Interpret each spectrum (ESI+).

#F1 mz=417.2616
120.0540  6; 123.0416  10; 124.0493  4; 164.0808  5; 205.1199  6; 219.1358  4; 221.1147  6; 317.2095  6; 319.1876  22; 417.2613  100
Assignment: Tentative composition C23H38NaO5+. Estimated probability 0.51. tR 6.6 min.
Assigned peaks: 123.0416 = C5H8NaO2+ | 205.1199 = C11H18NaO2+ | 219.1358 = C12H20NaO2+ (loss of C11H18O3) | 221.1147 = C11H18NaO3+ (loss of C12H20O2) | 317.2095 = C18H30NaO3+ (loss of C5H8O2) | 319.1876 = C17H28NaO4+ (loss of C6H10O) | 417.2613 = C23H38NaO5+ (precursor)

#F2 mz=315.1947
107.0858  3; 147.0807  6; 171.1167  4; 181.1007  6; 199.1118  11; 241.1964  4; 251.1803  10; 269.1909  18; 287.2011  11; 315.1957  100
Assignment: [M+H-H2O]+ of C20H28O4; a weak lead is sphaeropsidin C, C=CC1(C)C=C2C(=O)CC3C(C)(C)CCCC3(C(=O)O)C2(O)CC1 or something close to it. Estimated probability 0.58. tR 6.7 min.
Possible structures for C20H28O4 [M+H-H2O]+ (probability): sphaeropsidin C, C=CC1(C)C=C2C(=O)CC3C(C)(C)CCCC3(C(=O)O)C2(O)CC1 0.41 | CC(C)(O)c1ccc2c(c1)C(O)CC1C(C)(C(=O)O)CCCC21C 0.20 | gibberellin A53 aldehyde, C=C1CC23CC1(O)CCC2C1(C)CCCC(C)(C(=O)O)C1C3C=O 0.07 | 9-Hydroxy-15-oxokaur-16-en-19-oic acid, C=C1C(=O)C23CCC4C(C)(C(=O)O)CCCC4(C)C2(O)CCC1C3 0.06 | C=C1C(=O)C23CCC4C(C)(C(=O)O)CCCC4(C)C2C(O)CC1C3 0.06 | none of these 0.20
Assigned peaks: 107.0858 = C8H11+ | 147.0807 = C10H11O+ (loss of C10H16O2) | 171.1167 = C13H15+ (loss of C7H12O3) | 181.1007 = C14H13+ (loss of C6H14O3) | 199.1118 = C14H15O+ (loss of C6H12O2) | 251.1803 = C19H23+ (loss of CH2O2 + H2O) | 269.1909 = C19H25O+ (loss of CH2O2) | 287.2011 = C19H27O2+ (loss of CO) | 315.1957 = C20H27O3+ (precursor)

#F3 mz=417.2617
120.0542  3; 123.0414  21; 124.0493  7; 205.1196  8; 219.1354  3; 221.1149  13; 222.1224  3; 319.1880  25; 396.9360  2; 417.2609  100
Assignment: Tentative composition C23H38NaO5+. Estimated probability 0.51. tR 7.5 min.
Assigned peaks: 123.0414 = C5H8NaO2+ | 205.1196 = C11H18NaO2+ | 219.1354 = C12H20NaO2+ (loss of C11H18O3) | 221.1149 = C11H18NaO3+ (loss of C12H20O2) | 319.1880 = C17H28NaO4+ (loss of C6H10O) | 417.2609 = C23H38NaO5+ (precursor)

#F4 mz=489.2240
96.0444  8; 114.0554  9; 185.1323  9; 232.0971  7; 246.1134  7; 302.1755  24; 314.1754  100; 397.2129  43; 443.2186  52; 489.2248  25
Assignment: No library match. Formula candidates: C25H33N2O8+ (82% of fragment height). If right, neutral C25H32N2O8, [M+H]+. Under C25H33N2O8+: fragments: 443.2186 C24H31N2O6+, 397.2129 C23H29N2O4+, 314.1754 C19H24NO3+, 302.1755 C18H24NO3+, 246.1134 C14H16NO3+, 232.0971 C13H14NO3+, 185.1323 C14H17+, 114.0554 C5H8NO2+, 96.0444 C5H6NO+. Precursor loses CH2O2 to 443.2186. tR 4.0 min.

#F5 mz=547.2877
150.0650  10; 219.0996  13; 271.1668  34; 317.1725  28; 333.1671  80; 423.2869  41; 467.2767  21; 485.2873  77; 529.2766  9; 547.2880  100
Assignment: [M+Na]+ of C28H44O9; a weak lead is CC=C(C)CC(C=C(C)C(O)C(C)C=C(C)C(O)C(C)C=CC(O)CC=CC(O)C(O)C(=O)O)C(=O)O or something close to it. Estimated probability 0.53. tR 7.1 min.
Possible structures for C28H44O9 [M+Na]+ (probability): CC=C(C)CC(C=C(C)C(O)C(C)C=C(C)C(O)C(C)C=CC(O)CC=CC(O)C(O)C(=O)O)C(=O)O 0.35 | none of these 0.65
Assigned peaks: 219.0996 = C11H16NaO3+ | 271.1668 = C16H24NaO2+ | 317.1725 = C17H26NaO4+ | 333.1671 = C17H26NaO5+ | 423.2869 = C26H40NaO3+ (loss of C2H4O6) | 467.2767 = C27H40NaO5+ (loss of CH4O4) | 485.2873 = C27H42NaO6+ (loss of CH2O3) | 529.2766 = C28H42NaO8+ (loss of H2O) | 547.2880 = C28H44NaO9+ (precursor)

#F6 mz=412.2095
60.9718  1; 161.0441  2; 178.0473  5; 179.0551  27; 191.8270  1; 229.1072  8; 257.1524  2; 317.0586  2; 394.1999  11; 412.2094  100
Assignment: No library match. Formula candidates: C17H35NO8P+ (75% of fragment height); C22H31NNaO5+ (75% of fragment height). Precursor loses H2O to 394.1999. tR 6.0 min.

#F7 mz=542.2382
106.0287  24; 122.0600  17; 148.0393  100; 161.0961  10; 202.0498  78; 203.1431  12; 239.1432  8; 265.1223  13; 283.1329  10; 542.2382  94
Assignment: [M+H]+ of C29H35NO9; a weak lead is 11-deacetyl pyripyropene A, CC(=O)OC1CCC2(C)C(CC(OC(C)=O)C3(C)Oc4cc(-c5cccnc5)oc(=O)c4C(O)C23)C1(C)CO or something close to it. Likely class: Steroids and steroid derivatives. Estimated probability 0.52. tR 4.3 min.
Possible structures for C29H35NO9 [M+H]+ (probability): 7-deacetylpyripyropene A, CC(=O)OCC1(C)C(OC(C)=O)CCC2(C)C1CC(O)C1(C)Oc3cc(-c4cccnc4)oc(=O)c3C(O)C21 0.27 | 1-deacetylpyripyropene A, CC(=O)OCC1(C)C(O)CCC2(C)C1CC(OC(C)=O)C1(C)Oc3cc(-c4cccnc4)oc(=O)c3C(O)C21 0.15 | 11-deacetyl pyripyropene A, CC(=O)OC1CCC2(C)C(CC(OC(C)=O)C3(C)Oc4cc(-c5cccnc5)oc(=O)c4C(O)C23)C1(C)CO 0.05 | none of these 0.53
Assigned peaks: 106.0287 = C6H4NO+ | 122.0600 = C7H8NO+ | 148.0393 = C8H6NO2+ | 161.0961 = C11H13O+ | 202.0498 = C11H8NO3+ | 203.1431 = C14H19O+ | 239.1432 = C17H19O+ | 265.1223 = C18H17O2+ | 283.1329 = C18H19O3+ | 542.2382 = C29H36NO9+ (precursor)

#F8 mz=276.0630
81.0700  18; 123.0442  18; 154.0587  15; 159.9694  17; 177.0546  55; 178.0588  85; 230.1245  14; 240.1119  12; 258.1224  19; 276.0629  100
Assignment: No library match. Formula: undetermined. Fragments with one fitting formula: 123.0442 C7H7O2+, 81.0700 C6H9+. tR 3.9 min.

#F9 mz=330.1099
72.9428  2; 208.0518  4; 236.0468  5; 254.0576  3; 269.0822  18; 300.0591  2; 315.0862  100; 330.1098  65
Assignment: Likely metal adduct ion. Estimated probability 0.59. tR 3.7 min.

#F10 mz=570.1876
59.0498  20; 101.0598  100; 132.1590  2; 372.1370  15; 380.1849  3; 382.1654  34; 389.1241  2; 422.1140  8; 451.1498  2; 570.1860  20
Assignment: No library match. Formula candidates: C31H28N3O8+ (80% of fragment height). Fragments with one fitting formula: 101.0598 C5H9O2+. tR 7.7 min.

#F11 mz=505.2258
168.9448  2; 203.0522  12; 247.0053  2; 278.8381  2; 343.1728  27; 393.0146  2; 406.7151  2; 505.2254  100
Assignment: Tentative composition C21H38NaO12+. Estimated probability 0.84. tR 4.4 min.
Possible structures for C21H38O12 [M+Na]+ (probability): CC(C)CCCCCC(=O)OCC1OC(OC2OC(CO)C(O)C(O)C2O)C(O)C(O)C1O 0.23 | CCCCCCCCC(=O)OCC1OC(CO)(OC2OC(OC)C(O)C(O)C2O)C(O)C1O 0.07 | CCCCCCCCC(=O)OCC1OC(OC2C(CO)OC(O)C(O)C2O)C(O)C(O)C1O 0.06 | CCCCCCCCC(=O)OCC1(OC2OC(CO)C(O)C(O)C2O)OC(CO)C(O)C1O (in silico) 0.04 | none of these 0.60
Assigned peaks: 203.0522 = C6H12NaO6+ | 247.0053 = C6H8NaO9+ | 343.1728 = C15H28NaO7+ (loss of C6H10O5) | 505.2254 = C21H38NaO12+ (precursor)

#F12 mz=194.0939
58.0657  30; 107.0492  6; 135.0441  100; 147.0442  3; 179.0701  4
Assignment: Tentative composition C9H12N3O2+. Estimated probability 0.65. tR 6.8 min.
Assigned peaks: 58.0657 = C3H8N+ (loss of C6H4N2O2) | 107.0492 = C7H7O+ (loss of C2H5N3O) | 135.0441 = C8H7O2+ (loss of CH5N3)

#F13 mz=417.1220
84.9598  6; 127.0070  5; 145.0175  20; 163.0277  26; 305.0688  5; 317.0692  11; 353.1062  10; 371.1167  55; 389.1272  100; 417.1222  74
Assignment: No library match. Formula candidates: C19H21N4O5S+ (74% of fragment height). Precursor loses CO to 389.1272, CH2O2 to 371.1167. tR 4.6 min.

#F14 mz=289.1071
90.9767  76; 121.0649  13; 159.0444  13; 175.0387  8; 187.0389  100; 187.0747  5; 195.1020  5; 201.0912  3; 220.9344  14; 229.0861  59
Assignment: Ion C16H17O5+, likely [M+H]+ of C16H16O5; structure open. Estimated probability 0.88. tR 7.2 min.
Possible structures for C16H16O5 [M+H]+ (probability): CC(=O)OC(C)(C)C1Cc2c(ccc3ccc(=O)oc23)O1 0.44 | Marmesin acetate, CC(=O)OC(C)(C)C1Cc2cc3ccc(=O)oc3cc2O1 0.26 | none of these 0.30
Assigned peaks: 121.0649 = C8H9O+ (loss of C8H8O4) | 159.0444 = C10H7O2+ (loss of C6H10O3) | 175.0387 = C10H7O3+ (loss of C6H10O2) | 187.0389 = C11H7O3+ (loss of C5H10O2) | 187.0747 = C12H11O2+ (loss of C4H6O3) | 229.0861 = C14H13O3+ (loss of C2H4O2)

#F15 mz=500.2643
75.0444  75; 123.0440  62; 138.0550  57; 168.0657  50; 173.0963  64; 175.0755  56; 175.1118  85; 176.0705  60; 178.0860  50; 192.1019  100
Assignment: Tentative composition C28H38NO7+. Estimated probability 0.84. tR 6.9 min.
Assigned peaks: 75.0444 = C3H7O2+ | 123.0440 = C7H7O2+ | 168.0657 = C8H10NO3+ | 173.0963 = C12H13O+ | 175.0755 = C11H11O2+ | 175.1118 = C12H15O+ | 176.0705 = C10H10NO2+ | 178.0860 = C10H12NO2+ | 192.1019 = C11H14NO2+

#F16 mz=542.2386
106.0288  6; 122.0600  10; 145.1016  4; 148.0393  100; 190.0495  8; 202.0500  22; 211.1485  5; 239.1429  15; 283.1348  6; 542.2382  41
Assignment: [M+H]+ of C29H35NO9; a weak lead is 11-deacetyl pyripyropene A, CC(=O)OC1CCC2(C)C(CC(OC(C)=O)C3(C)Oc4cc(-c5cccnc5)oc(=O)c4C(O)C23)C1(C)CO or something close to it. Estimated probability 0.52. tR 4.7 min.
Possible structures for C29H35NO9 [M+H]+ (probability): 7-deacetylpyripyropene A, CC(=O)OCC1(C)C(OC(C)=O)CCC2(C)C1CC(O)C1(C)Oc3cc(-c4cccnc4)oc(=O)c3C(O)C21 0.27 | 1-deacetylpyripyropene A, CC(=O)OCC1(C)C(O)CCC2(C)C1CC(OC(C)=O)C1(C)Oc3cc(-c4cccnc4)oc(=O)c3C(O)C21 0.15 | 11-deacetyl pyripyropene A, CC(=O)OC1CCC2(C)C(CC(OC(C)=O)C3(C)Oc4cc(-c5cccnc5)oc(=O)c4C(O)C23)C1(C)CO 0.05 | none of these 0.53
Assigned peaks: 106.0288 = C6H4NO+ | 122.0600 = C7H8NO+ | 145.1016 = C11H13+ | 148.0393 = C8H6NO2+ | 190.0495 = C10H8NO3+ | 202.0500 = C11H8NO3+ | 211.1485 = C16H19+ | 239.1429 = C17H19O+ | 542.2382 = C29H36NO9+ (precursor)

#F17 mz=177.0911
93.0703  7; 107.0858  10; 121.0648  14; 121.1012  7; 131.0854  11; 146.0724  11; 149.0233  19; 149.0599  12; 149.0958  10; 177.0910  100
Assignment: Composition C11H13O2+; not identified further. Estimated probability 0.99. tR 6.7 min.
Assigned peaks: 93.0703 = C7H9+ (loss of C4H4O2) | 107.0858 = C8H11+ (loss of C3H2O2) | 121.0648 = C8H9O+ (loss of C3H4O) | 121.1012 = C9H13+ (loss of C2O2) | 131.0854 = C10H11+ (loss of CH2O2) | 146.0724 = C10H10O+• | 149.0599 = C9H9O2+ (loss of C2H4) | 149.0958 = C10H13O+ (loss of CO) | 177.0910 = C11H13O2+ (precursor)

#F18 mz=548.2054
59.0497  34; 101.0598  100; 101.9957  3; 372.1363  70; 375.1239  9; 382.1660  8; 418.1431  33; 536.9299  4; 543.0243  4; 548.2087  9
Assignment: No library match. Formula: undetermined. Fragments with one fitting formula: 101.0598 C5H9O2+, 59.0497 C3H7O+. tR 7.8 min.

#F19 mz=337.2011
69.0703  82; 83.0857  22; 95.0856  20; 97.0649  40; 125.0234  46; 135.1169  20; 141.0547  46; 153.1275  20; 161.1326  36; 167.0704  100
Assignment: Tentative composition C19H29O5+. Estimated probability 0.90. tR 8.1 min.
Assigned peaks: 69.0703 = C5H9+ | 83.0857 = C6H11+ | 95.0856 = C7H11+ | 97.0649 = C6H9O+ | 125.0234 = C6H5O3+ | 135.1169 = C10H15+ | 141.0547 = C7H9O3+ (loss of C12H20O2) | 153.1275 = C10H17O+ (loss of C9H12O4) | 161.1326 = C12H17+ (loss of C7H12O5) | 167.0704 = C9H11O3+ (loss of C10H18O2)

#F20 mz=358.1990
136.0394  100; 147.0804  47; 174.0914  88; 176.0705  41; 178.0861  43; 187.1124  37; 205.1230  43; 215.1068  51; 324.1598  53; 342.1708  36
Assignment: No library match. Formula: undetermined. tR 5.3 min.

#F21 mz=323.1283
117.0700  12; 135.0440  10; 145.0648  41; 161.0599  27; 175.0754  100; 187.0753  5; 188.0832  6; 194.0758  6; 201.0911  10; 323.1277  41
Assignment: Tentative composition C20H19O4+. Estimated probability 0.80. tR 6.6 min.
Possible structures (probability): Zuonin A, CC1C(c2ccc3c(c2)OCO3)OC(c2ccc3c(c2)OCO3)C1C as [M+H-H2O]+ 0.09 | C=CC(c1ccc2c(c1)OCO2)C(C=C)c1ccc2c(c1)OCO2 as [M+H]+ 0.08 | none of these 0.83
Assigned peaks: 117.0700 = C9H9+ | 135.0440 = C8H7O2+ (loss of C12H12O2) | 145.0648 = C10H9O+ (loss of C10H10O3) | 161.0599 = C10H9O2+ (loss of C10H10O2) | 175.0754 = C11H11O2+ (loss of C9H8O2) | 187.0753 = C12H11O2+ (loss of C8H8O2) | 201.0911 = C13H13O2+ (loss of C7H6O2) | 323.1277 = C20H19O4+ (precursor)

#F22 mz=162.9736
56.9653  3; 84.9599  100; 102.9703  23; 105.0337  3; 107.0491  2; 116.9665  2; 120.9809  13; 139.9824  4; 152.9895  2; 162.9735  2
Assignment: Probably not a sample metabolite as such: calcium adduct ion, CaC3H7O3S+. Estimated probability 0.65. tR 5.4 min.

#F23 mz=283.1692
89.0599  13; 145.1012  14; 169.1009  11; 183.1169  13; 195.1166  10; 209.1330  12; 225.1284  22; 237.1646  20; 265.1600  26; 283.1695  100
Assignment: Composition C19H23O2+; not identified further. Estimated probability 1.00. tR 5.4 min.
Assigned peaks: 145.1012 = C11H13+ (loss of C8H10O2) | 169.1009 = C13H13+ (loss of C6H10O2) | 183.1169 = C14H15+ (loss of C5H8O2) | 195.1166 = C15H15+ (loss of C4H8O2) | 209.1330 = C16H17+ (loss of C3H6O2) | 225.1284 = C16H17O+ (loss of C3H6O) | 237.1646 = C18H21+ (loss of CH2O2) | 283.1695 = C19H23O2+ (precursor)

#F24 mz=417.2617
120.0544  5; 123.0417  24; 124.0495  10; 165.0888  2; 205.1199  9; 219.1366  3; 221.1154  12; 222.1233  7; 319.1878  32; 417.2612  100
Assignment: Tentative composition C23H38NaO5+. Estimated probability 0.51. tR 7.0 min.
Assigned peaks: 123.0417 = C5H8NaO2+ | 165.0888 = C8H14NaO2+ | 205.1199 = C11H18NaO2+ | 219.1366 = C12H20NaO2+ (loss of C11H18O3) | 221.1154 = C11H18NaO3+ (loss of C12H20O2) | 319.1878 = C17H28NaO4+ (loss of C6H10O) | 417.2612 = C23H38NaO5+ (precursor)

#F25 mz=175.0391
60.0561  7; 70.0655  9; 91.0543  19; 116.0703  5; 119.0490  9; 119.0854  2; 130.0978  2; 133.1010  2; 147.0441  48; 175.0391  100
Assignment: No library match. Formula: undetermined. Precursor loses CO to 147.0441. Fragments with one fitting formula: 70.0655 C4H8N+. Possible markers: 70.0655 (proline immonium). tR 6.5 min.

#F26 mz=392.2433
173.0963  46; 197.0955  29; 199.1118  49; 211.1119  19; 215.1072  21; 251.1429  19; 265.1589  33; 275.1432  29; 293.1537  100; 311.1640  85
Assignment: [M+NH4]+ of C22H30O5, probably methylprednisolone, CC1CC2C(C(O)CC3(C)C2CCC3(O)C(=O)CO)C2(C)C=CC(=O)C=C12. Estimated probability 0.72. tR 5.4 min.
Possible structures for C22H30O5 [M+NH4]+ (probability): methylprednisolone, CC1CC2C(C(O)CC3(C)C2CCC3(O)C(=O)CO)C2(C)C=CC(=O)C=C12 0.72 | CC1CC2C3CCC4=CC(=O)C=CC4(C)C3C(O)CC2(C)C1(O)C(=O)CO 0.04 | none of these 0.24
Assigned peaks: 173.0963 = C12H13O+ | 197.0955 = C14H13O+ (loss of C8H21NO4) | 199.1118 = C14H15O+ (loss of C8H19NO4) | 211.1119 = C15H15O+ (loss of C7H19NO4) | 215.1072 = C14H15O2+ (loss of C8H19NO3) | 265.1589 = C19H21O+ (loss of C3H13NO4) | 275.1432 = C20H19O+ (loss of C2H15NO4) | 293.1537 = C20H21O2+ (loss of C2H13NO3) | 311.1640 = C20H23O3+ (loss of C2H11NO2)

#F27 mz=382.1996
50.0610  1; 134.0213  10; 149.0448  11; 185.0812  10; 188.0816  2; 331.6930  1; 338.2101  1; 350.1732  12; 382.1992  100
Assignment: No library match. Formula candidates: C16H33NO7P+ (81% of fragment height). Precursor loses CH4O to 350.1732, CO2 to 338.2101. Fragments with one fitting formula: 149.0448 C5H9O5+. tR 7.9 min.

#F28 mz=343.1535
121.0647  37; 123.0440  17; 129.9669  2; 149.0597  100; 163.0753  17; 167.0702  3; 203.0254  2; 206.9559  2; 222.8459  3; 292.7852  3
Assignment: Tentative composition C20H23O5+. Estimated probability 0.77. tR 3.6 min.
Assigned peaks: 121.0647 = C8H9O+ | 123.0440 = C7H7O2+ | 149.0597 = C9H9O2+ (loss of C11H14O3) | 163.0753 = C10H11O2+ (loss of C10H12O3)

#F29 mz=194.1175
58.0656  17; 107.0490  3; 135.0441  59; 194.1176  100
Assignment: Tentatively (4-carboxyphenyl)methyl-trimethylazanium, C[N+](C)(C)Cc1ccc(C(=O)O)cc1 (C11H16NO2, [M]+). Estimated probability 0.58. tR 4.8 min.
Possible structures for C11H16NO2 [M]+ (probability): (4-carboxyphenyl)methyl-trimethylazanium, C[N+](C)(C)Cc1ccc(C(=O)O)cc1 0.58 | (3-carboxyphenyl)methyl-trimethylazanium, C[N+](C)(C)Cc1cccc(C(=O)O)c1 0.06 | none of these 0.36
Assigned peaks: 58.0656 = C3H8N+ (loss of C8H8O2) | 107.0490 = C7H7O+ (loss of C4H9NO) | 135.0441 = C8H7O2+ (loss of C3H9N) | 194.1176 = C11H16NO2+ (precursor)

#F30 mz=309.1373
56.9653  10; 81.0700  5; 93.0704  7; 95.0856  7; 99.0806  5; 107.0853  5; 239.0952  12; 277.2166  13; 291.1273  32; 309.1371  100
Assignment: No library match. Formula: undetermined. Precursor loses H2O to 291.1273. Fragments with one fitting formula: 107.0853 C8H11+, 99.0806 C6H11O+, 95.0856 C7H11+, 93.0704 C7H9+, 81.0700 C6H9+. tR 8.1 min.

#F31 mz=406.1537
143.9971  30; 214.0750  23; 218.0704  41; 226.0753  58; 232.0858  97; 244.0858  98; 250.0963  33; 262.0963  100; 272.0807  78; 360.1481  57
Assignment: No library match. Formula: undetermined. Precursor loses CH2O2 to 360.1481. tR 4.0 min.

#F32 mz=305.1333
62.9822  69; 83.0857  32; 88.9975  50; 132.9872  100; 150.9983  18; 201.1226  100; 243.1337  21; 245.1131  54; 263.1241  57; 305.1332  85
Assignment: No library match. Formula: undetermined. Precursor loses C2H4O2 to 245.1131. Fragments with one fitting formula: 83.0857 C6H11+. tR 6.7 min.

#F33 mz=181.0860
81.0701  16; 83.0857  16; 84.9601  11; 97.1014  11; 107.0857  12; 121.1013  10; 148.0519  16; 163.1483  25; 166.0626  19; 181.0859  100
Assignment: Composition C10H13O3+; not identified further. Estimated probability 0.99. tR 6.7 min.
Possible structures for C10H14O4 [M+H-H2O]+ (probability): 3,4,5-Trimethoxybenzyl alcohol, COc1cc(CO)cc(OC)c1OC 0.23 | none of these 0.77
Assigned peaks: 81.0701 = C6H9+ (loss of C4H4O3) | 83.0857 = C6H11+ (loss of C4H2O3) | 97.1014 = C7H13+ (loss of C3O3) | 107.0857 = C8H11+ (loss of C2H2O3) | 148.0519 = C9H8O2+• | 166.0626 = C9H10O3+• | 181.0859 = C10H13O3+ (precursor)

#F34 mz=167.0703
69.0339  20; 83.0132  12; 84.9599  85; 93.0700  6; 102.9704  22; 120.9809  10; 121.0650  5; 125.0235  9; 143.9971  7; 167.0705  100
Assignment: Tentative composition C9H11O3+. This spectrum alone may not be enough to confirm it. tR 8.2 min.

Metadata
MS platform: Q Exactive
Preparation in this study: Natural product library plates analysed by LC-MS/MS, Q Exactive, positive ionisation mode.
Study design: A library of natural product samples arranged in multi-well plates was profiled by LC-MS/MS in positive mode on a Q Exactive for GNPS spectral library building. No treatment comparison is designed.
Material: natural product library plate
Method: Q Exactive, positive mode
Data set: NIH NPAC ACONN Natural Products - Q-Exactive - Positive
